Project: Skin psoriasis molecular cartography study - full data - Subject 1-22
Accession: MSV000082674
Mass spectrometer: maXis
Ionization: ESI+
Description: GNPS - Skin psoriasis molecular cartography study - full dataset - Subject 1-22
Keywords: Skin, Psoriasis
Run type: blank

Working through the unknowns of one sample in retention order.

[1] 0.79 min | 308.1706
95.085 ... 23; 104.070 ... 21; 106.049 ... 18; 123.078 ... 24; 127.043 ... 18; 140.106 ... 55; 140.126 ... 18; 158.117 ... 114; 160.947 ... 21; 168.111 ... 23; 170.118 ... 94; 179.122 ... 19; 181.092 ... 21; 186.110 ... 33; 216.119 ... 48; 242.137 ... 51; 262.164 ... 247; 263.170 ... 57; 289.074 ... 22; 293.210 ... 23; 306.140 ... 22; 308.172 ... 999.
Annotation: Likely formula C13H25NO7 ([M+H]+, ion C13H26NO7+). A better scan would help confirm this. Estimated probability 0.91.
Structure candidates for C13H25NO7 [M+H]+, most likely first: O=C(O)CCCCCCC(NCC(O)C(O)CO)C(=O)O (in silico) 19% | not listed 81%
Peak formulas, by exact mass: 95.085 C7H11+ | 104.070 C4H10NO2+ | 106.049 C3H8NO3+ | 140.106 C8H14NO+ (C5H12O6 lost) | 158.117 C8H16NO2+ (C5H10O5 lost) | 170.118 C9H16NO2+ (C4H10O5 lost) | 242.137 C12H20NO4+ (CH6O3 lost) | 262.164 C12H24NO5+ (CH2O2 lost) | 308.172 C13H26NO7+ precursor

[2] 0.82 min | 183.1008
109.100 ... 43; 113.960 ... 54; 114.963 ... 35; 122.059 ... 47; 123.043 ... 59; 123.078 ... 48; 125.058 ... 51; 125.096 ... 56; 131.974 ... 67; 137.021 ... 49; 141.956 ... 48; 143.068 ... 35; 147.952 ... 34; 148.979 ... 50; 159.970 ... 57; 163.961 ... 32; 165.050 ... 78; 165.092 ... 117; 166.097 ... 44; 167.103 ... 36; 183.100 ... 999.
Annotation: Tentative composition C10H15O3+.

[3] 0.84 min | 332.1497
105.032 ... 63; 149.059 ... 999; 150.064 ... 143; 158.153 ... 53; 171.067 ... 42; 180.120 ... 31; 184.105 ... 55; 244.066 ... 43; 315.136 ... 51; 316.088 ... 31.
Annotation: [M+NH4]+ of C18H18O5, probably Diethylene glycol dibenzoate, O=C(OCCOCCOC(=O)c1ccccc1)c1ccccc1. A better scan would help confirm this. Estimated probability 0.73.
Structure candidates for C18H18O5 [M+NH4]+, most likely first: Diethylene glycol dibenzoate, O=C(OCCOCCOC(=O)c1ccccc1)c1ccccc1 73% | not listed 27%
Peak formulas, by exact mass: 105.032 C7H5O+ benzoyl | 149.059 C9H9O2+ (C9H13NO3 lost)

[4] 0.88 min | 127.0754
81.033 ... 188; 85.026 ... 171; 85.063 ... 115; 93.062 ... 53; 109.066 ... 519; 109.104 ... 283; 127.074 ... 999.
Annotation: Likely formula C7H10O2 ([M+H]+, ion C7H11O2+). Estimated probability 0.88.
Structure candidates for C7H10O2 [M+H]+, most likely first: 3-methylidenehex-5-enoic acid, C=CCC(=C)CC(=O)O 12% | 3-hydroxy-5-methylcyclohex-2-en-1-one, CC1CC(=O)C=C(O)C1 5% | 2-prop-2-enyloxolan-3-one, C=CCC1OCCC1=O 4% | not listed 79%
Peak formulas, by exact mass: 81.033 C5H5O+ (C2H6O lost) | 109.066 C7H9O+ (H2O lost) | 127.074 C7H11O2+ precursor

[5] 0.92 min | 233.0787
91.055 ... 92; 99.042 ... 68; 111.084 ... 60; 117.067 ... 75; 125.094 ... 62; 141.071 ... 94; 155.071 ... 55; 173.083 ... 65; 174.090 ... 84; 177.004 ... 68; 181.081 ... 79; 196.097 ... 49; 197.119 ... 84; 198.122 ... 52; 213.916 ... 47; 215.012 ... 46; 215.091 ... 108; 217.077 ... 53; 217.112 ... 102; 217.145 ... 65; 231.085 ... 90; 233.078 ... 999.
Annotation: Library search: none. Formula: undetermined. Fragments with one fitting formula: 155.071 C8H11O3+, 91.055 C7H7+. Often a marker: 91.055 (benzyl or tropylium); isomers are possible.

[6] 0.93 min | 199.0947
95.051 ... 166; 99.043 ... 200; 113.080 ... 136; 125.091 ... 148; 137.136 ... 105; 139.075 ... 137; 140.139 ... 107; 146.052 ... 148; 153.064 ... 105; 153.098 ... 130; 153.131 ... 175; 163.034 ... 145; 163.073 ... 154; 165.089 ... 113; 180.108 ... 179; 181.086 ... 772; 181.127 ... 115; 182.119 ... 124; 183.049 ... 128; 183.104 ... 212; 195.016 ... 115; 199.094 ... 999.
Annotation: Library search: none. Formula: undetermined. Precursor loses 2 H2O to 163.073, C2H4O2 to 139.075.

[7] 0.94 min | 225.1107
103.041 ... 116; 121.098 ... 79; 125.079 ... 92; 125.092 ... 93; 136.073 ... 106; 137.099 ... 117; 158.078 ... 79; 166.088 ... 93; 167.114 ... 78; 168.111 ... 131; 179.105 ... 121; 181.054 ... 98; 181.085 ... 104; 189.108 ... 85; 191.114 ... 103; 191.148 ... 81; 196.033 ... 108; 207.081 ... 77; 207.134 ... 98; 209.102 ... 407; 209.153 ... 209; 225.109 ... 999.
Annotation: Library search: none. Formula: undetermined. Precursor loses CH2O2 to 179.105.

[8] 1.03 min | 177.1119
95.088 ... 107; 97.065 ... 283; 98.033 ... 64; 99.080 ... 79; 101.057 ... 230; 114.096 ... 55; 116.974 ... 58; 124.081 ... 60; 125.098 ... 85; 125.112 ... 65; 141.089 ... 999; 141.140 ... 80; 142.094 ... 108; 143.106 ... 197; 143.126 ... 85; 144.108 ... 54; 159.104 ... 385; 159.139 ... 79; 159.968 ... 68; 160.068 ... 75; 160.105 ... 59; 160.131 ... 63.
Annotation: Likely formula C8H16O4 ([M+H]+, ion C8H17O4+).

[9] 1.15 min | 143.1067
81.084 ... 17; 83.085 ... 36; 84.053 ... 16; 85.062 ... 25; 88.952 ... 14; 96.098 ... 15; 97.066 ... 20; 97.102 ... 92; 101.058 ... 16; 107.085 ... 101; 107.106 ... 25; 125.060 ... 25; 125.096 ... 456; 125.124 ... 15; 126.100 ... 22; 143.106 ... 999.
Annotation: Likely formula C8H14O2 ([M+H]+, ion C8H15O2+). A better scan would help confirm this. Estimated probability 0.74.
Peak formulas, by exact mass: 83.085 C6H11+ (C2H4O2 lost) | 97.102 C7H13+ (CH2O2 lost) | 107.085 C8H11+ (2 H2O lost) | 125.096 C8H13O+ (H2O lost) | 143.106 C8H15O2+ precursor

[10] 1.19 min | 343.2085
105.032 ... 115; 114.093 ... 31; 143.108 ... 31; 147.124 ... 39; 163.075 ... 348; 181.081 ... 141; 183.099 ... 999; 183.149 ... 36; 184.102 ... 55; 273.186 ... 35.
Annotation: Ion formula C16H32NaO6+; adduct and structure open. A better scan would help confirm this. Estimated probability 0.95.
Peak formulas, by exact mass: 163.075 C10H11O2+ (C6H21NaO4 lost) | 183.099 C8H16NaO3+ (C8H16O3 lost)

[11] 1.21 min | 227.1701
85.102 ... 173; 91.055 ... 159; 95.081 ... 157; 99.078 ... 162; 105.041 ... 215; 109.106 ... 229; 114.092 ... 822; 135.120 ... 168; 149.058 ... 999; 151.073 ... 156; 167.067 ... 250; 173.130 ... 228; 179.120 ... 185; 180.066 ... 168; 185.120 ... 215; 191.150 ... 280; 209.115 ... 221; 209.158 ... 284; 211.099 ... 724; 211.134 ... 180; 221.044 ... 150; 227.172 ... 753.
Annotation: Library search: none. Formula: undetermined.

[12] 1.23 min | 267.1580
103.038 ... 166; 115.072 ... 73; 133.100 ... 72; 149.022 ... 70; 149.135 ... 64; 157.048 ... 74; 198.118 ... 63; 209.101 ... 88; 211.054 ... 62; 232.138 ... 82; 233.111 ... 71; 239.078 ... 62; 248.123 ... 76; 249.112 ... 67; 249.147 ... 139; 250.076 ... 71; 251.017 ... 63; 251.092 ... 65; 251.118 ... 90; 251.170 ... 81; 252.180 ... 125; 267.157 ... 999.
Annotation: Tentative composition C15H23O4+.

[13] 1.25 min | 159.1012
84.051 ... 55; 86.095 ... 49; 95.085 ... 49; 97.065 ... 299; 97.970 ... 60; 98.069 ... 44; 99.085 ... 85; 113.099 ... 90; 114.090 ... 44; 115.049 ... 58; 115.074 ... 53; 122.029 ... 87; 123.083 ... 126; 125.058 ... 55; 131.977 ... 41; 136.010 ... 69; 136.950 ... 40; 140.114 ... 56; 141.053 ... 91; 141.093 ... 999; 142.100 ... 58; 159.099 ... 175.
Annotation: Ion formula C8H15O3+; adduct and structure open. A better scan would help confirm this.

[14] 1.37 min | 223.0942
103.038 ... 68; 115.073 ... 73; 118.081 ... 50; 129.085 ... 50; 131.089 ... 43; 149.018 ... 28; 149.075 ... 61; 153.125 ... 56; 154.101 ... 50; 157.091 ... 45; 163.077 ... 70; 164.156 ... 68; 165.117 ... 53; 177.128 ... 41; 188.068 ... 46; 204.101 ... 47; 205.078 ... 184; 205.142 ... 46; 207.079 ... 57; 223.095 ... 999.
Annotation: Tentative composition C10H16NaO4+. A better scan would help confirm this.

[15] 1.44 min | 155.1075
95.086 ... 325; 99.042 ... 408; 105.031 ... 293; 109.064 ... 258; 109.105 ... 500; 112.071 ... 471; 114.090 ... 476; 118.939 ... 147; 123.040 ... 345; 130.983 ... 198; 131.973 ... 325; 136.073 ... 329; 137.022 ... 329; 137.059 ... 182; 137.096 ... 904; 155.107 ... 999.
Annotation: Tentative composition C9H15O2+.
